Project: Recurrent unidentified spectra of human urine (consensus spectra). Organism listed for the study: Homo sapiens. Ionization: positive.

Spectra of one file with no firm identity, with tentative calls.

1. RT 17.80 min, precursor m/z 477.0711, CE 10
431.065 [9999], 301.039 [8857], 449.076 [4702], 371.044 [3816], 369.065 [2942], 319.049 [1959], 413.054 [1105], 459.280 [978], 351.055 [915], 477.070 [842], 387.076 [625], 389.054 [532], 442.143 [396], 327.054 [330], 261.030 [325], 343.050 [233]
Mass differences fit CO to 449.076, CH2O2 to 431.065, CH2O2 + H2O to 413.054, C6H8O6 to 301.039. Formula: undetermined. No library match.

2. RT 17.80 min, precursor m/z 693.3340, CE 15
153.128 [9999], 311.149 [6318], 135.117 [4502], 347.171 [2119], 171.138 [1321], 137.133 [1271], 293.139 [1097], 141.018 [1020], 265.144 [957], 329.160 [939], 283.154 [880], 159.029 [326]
Best ion formula, uncertain: C32H53O16+.
Peak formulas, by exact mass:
  135.117 C10H15+
  137.133 C10H17+
  141.018 C6H5O4+
  153.128 C10H17O+
  171.138 C10H19O2+
  265.144 C15H21O4+
  283.154 C15H23O5+
  293.139 C16H21O5+
  311.149 C16H23O6+
  329.160 C16H25O7+
  347.171 C16H27O8+

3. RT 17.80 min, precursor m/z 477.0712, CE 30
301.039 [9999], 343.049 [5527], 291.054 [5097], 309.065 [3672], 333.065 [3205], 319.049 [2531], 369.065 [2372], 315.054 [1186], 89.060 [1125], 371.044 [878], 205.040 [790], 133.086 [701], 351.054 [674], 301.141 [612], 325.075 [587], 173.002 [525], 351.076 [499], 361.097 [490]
Mass differences fit C6H8O6 to 301.039. By mass alone: 133.086 C6H13O3+, 89.060 C4H9O2+. Formula: undetermined. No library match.

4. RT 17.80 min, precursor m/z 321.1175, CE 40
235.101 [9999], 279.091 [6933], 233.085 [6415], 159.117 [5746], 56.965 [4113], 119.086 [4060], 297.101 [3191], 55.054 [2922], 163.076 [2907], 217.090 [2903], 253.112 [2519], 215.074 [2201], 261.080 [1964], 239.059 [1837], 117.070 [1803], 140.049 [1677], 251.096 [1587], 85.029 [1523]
By mass alone: 159.117 C12H15+, 119.086 C9H11+, 117.070 C9H9+, 85.029 C4H5O2+, 55.054 C4H7+. Formula: undetermined. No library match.

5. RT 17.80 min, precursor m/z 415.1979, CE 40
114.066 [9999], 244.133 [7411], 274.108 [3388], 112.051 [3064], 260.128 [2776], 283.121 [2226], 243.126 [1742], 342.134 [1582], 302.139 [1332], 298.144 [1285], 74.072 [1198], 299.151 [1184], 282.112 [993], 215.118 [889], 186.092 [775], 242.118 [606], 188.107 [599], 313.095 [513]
Ion C21H27N4O5+, likely [M+H]+ of C21H26N4O5; structure open.
Peak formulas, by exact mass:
  112.051 C4H6N3O+
  114.066 C4H8N3O+
  186.092 C12H12NO+
  188.107 C12H14NO+
  215.118 C13H15N2O+
  242.118 C15H16NO2+
  243.126 C15H17NO2+•
  244.133 C15H18NO2+
  260.128 C15H18NO3+
  274.108 C15H16NO4+
  283.121 C17H17NO3+•
  298.144 C18H20NO3+
  299.151 C16H19N4O2+
  302.139 C17H20NO4+
  313.095 C15H13N4O4+
  342.134 C19H20NO5+ (loss of C2H7N3)

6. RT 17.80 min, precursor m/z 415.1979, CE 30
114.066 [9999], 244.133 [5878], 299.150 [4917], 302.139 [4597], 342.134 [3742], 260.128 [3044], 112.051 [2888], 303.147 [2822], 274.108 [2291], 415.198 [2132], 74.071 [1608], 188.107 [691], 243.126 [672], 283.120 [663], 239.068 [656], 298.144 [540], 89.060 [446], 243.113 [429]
Best ion formula, uncertain: C21H27N4O5+.
Peak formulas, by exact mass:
  112.051 C4H6N3O+
  114.066 C4H8N3O+
  188.107 C12H14NO+
  243.113 C14H15N2O2+
  244.133 C15H18NO2+
  260.128 C15H18NO3+
  274.108 C15H16NO4+
  298.144 C18H20NO3+
  299.150 C16H19N4O2+
  302.139 C17H20NO4+
  342.134 C19H20NO5+ (loss of C2H7N3)
  415.198 C21H27N4O5+ precursor

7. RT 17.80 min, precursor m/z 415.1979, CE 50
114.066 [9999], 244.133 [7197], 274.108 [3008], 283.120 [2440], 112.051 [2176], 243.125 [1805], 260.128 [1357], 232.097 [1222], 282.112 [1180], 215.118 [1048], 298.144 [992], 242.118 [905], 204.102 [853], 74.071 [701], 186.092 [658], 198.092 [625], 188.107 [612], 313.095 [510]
Ion C21H27N4O5+, likely [M+H]+ of C21H26N4O5; structure open.
Peak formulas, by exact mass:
  112.051 C4H6N3O+
  114.066 C4H8N3O+
  186.092 C12H12NO+
  188.107 C12H14NO+
  198.092 C13H12NO+
  204.102 C12H14NO2+
  215.118 C13H15N2O+
  232.097 C13H14NO3+
  242.118 C15H16NO2+
  243.125 C13H15N4O+
  244.133 C15H18NO2+
  260.128 C15H18NO3+
  274.108 C15H16NO4+
  282.112 C15H14N4O2+•
  298.144 C18H20NO3+

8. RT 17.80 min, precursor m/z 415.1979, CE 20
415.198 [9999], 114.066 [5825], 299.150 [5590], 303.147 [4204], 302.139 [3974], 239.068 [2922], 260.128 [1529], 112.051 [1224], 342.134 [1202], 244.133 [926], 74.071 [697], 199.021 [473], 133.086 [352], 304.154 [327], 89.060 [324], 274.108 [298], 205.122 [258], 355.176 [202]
Best ion formula, uncertain: C21H27N4O5+.
Peak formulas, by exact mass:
  112.051 C4H6N3O+
  114.066 C4H8N3O+
  205.122 C13H17O2+
  244.133 C15H18NO2+
  260.128 C15H18NO3+
  274.108 C15H16NO4+
  299.150 C16H19N4O2+
  302.139 C17H20NO4+
  304.154 C17H22NO4+
  342.134 C19H20NO5+ (loss of C2H7N3)
  415.198 C21H27N4O5+ precursor

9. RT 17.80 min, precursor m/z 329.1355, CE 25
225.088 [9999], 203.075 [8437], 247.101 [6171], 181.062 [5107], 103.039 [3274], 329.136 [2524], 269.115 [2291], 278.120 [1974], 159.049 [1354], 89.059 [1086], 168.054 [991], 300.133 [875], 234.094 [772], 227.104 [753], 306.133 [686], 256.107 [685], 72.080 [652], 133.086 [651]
Mass differences fit C2H4O2 to 269.115. By mass alone: 103.039 C4H7O3+. Formula: undetermined. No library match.

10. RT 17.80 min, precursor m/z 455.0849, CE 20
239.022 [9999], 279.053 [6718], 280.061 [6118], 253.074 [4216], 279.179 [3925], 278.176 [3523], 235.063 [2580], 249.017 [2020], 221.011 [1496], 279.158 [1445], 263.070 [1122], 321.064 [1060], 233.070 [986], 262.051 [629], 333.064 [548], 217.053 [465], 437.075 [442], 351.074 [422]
Mass differences fit C6H8O6 to 279.053. Formula candidates: C21H19N4O4S2+, score 0.26. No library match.

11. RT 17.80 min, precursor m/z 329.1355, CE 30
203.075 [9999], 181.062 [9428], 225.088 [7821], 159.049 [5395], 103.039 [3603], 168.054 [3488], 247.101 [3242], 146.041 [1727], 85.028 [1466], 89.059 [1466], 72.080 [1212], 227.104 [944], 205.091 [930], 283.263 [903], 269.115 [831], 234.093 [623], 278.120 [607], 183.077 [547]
By mass alone: 85.028 C4H5O2+, 72.080 C4H10N+. Formula: undetermined. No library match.

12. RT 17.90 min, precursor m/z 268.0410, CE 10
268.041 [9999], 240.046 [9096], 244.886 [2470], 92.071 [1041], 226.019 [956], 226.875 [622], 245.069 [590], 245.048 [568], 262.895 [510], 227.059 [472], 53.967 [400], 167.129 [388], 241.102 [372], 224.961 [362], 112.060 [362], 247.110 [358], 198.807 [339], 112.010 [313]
Mass differences fit CO to 240.046. Formula: undetermined. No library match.

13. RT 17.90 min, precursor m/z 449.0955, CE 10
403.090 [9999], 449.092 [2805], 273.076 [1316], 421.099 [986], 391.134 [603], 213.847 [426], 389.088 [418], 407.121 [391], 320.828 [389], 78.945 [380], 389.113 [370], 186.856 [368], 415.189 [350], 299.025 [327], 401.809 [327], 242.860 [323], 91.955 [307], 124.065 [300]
Mass differences fit CH2O2 to 403.090. Formula candidates: C19H21N4O5S2+, score 0.17. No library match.

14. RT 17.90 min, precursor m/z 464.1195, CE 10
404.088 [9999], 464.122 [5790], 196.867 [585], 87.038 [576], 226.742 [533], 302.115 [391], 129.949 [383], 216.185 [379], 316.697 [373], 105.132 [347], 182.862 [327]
Ion formula C21H22NO11+; adduct and structure open. This ion alone may not settle the call. Much of the strong signal is not assigned to this ion.

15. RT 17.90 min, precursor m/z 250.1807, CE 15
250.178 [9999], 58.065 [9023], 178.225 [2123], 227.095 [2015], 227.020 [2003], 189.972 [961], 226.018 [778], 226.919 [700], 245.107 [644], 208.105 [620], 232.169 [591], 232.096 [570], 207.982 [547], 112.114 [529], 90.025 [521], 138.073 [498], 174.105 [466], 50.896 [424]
By mass alone: 58.065 C3H8N+. Formula candidates: C15H24NO2+, score 0.28. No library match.
